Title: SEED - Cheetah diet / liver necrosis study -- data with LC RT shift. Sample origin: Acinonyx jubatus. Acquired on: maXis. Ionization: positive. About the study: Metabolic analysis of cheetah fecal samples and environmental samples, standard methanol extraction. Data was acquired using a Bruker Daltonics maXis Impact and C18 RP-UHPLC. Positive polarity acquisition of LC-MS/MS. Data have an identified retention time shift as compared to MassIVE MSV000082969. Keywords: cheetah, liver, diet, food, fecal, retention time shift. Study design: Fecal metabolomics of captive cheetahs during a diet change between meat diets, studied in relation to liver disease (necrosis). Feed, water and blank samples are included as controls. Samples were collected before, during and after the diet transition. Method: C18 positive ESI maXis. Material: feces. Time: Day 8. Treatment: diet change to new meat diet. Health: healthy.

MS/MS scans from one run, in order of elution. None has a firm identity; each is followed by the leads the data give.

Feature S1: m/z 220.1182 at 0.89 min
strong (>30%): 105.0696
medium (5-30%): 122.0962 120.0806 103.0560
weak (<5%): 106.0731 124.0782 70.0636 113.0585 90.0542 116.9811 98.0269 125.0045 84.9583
Likely pantothenic acid, CC(C)(CO)C(O)C(=O)NCCC(=O)O (C9H17NO5, [M+H]+). Class: Organooxygen compounds.
Structure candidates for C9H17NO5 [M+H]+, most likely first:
78% pantothenic acid, CC(C)(CO)C(O)C(=O)NCCC(=O)O
22% none of these
Annotated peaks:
m/z 105.0696 C8H9+
m/z 120.0806 C8H10N+
m/z 122.0962 C8H12N+ (CH6O5 lost)

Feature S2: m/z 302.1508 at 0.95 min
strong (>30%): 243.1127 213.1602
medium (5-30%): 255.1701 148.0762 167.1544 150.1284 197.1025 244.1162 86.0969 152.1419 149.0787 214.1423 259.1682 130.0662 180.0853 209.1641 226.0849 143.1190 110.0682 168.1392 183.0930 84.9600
Fragments with one fitting formula: 86.0969 C5H12N+.

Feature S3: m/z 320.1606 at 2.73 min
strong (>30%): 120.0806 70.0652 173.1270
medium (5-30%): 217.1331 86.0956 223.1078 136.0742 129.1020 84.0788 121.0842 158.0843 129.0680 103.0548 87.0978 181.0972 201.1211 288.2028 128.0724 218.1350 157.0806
[M+H]+ of C16H21N3O4; probably Pro-Phe-Gly, O=C(O)CNC(=O)C(Cc1ccccc1)NC(=O)C1CCCN1 or a near isomer. Class: Polypeptides.
Structure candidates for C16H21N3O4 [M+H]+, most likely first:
72% Pro-Phe-Gly, O=C(O)CNC(=O)C(Cc1ccccc1)NC(=O)C1CCCN1
28% none of these
Annotated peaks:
m/z 70.0652 C4H8N+
m/z 86.0956 C5H12N+
m/z 103.0548 C8H7+
m/z 120.0806 C8H10N+
m/z 129.1020 C6H13N2O+
m/z 181.0972 C9H13N2O2+
m/z 217.1331 C13H17N2O+
m/z 223.1078 C11H15N2O3+ (C5H7NO lost)

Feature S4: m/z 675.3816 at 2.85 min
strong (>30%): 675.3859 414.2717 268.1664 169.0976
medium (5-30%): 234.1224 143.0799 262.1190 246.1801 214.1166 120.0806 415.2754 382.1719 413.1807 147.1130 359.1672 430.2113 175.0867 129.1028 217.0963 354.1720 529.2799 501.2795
Fragments with one fitting formula: 147.1130 C6H15N2O2+, 120.0806 C8H10N+.

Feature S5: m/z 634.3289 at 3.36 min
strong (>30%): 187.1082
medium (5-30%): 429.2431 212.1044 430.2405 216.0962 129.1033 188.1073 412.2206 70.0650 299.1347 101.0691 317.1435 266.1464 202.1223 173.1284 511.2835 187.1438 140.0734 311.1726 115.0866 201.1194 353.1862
Fragments with one fitting formula: 173.1284 C8H17N2O2+, 115.0866 C5H11N2O+, 70.0650 C4H8N+.

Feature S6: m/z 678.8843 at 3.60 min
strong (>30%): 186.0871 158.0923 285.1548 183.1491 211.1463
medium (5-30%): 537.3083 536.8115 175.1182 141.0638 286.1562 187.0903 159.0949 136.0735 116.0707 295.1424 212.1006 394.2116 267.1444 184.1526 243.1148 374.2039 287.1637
Fragments with one fitting formula: 158.0923 C6H12N3O2+, 116.0707 C5H10NO2+.

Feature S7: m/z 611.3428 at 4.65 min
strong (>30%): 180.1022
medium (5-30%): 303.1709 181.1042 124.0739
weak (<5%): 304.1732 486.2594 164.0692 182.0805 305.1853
C33H47N4O7+; most likely C33H46N4O7 as [M+H]+. No structure assigned. Class: Tetrapyrroles and derivatives.
Annotated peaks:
m/z 180.1022 C10H14NO2+
m/z 303.1709 C17H23N2O3+
m/z 486.2594 C26H36N3O6+

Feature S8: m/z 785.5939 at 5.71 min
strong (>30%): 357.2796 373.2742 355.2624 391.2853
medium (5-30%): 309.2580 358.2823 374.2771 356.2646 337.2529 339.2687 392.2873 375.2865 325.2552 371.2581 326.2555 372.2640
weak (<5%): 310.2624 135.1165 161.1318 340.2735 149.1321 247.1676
Ion formula probably C48H81O8+.
Annotated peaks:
m/z 135.1165 C10H15+
m/z 149.1321 C11H17+
m/z 161.1318 C12H17+
m/z 309.2580 C23H33+
m/z 337.2529 C24H33O+
m/z 339.2687 C24H35O+
m/z 355.2624 C24H35O2+
m/z 357.2796 C24H37O2+
m/z 371.2581 C24H35O3+
m/z 373.2742 C24H37O3+
m/z 391.2853 C24H39O4+

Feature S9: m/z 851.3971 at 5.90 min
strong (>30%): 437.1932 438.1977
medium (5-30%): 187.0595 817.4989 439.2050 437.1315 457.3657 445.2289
Ion formula probably C48H60NaO12+. A better scan would help confirm this.
Annotated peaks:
m/z 187.0595 C8H11O5+
m/z 439.2050 C33H27O+
m/z 445.2289 C18H37O12+

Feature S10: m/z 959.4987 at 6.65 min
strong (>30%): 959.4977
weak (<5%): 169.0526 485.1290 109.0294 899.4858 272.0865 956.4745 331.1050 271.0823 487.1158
The ion is C49H76NaO17+. Another ion of the same compound would help confirm this.

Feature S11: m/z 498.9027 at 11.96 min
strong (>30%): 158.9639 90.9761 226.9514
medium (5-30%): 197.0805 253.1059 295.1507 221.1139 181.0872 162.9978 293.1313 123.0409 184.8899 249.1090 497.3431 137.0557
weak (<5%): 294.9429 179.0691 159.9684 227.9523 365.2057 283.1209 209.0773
Likely salt cluster ion: C7H3O10F6Na6+.
